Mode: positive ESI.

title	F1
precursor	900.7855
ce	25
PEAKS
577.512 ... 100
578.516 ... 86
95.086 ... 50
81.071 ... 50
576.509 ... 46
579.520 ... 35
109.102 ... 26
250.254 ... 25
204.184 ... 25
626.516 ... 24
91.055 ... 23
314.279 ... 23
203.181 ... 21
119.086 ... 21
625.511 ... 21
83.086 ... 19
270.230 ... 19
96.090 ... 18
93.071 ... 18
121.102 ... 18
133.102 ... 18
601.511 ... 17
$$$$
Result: Tentative composition C57H104NO6+. The selected precursor is its M+2 isotope peak. Retention 16.4 min.

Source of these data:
Mass spectrometer: Thermo Q Exactive Plus Orbitrap
Run details: method: positive mode, reversed phase C18; run type: pooled QC; material: Liver; chromatography: Reversed phase; ACQUITY UPLC CSH C18 (100 x 2.1mm,1.7um)
Dataset: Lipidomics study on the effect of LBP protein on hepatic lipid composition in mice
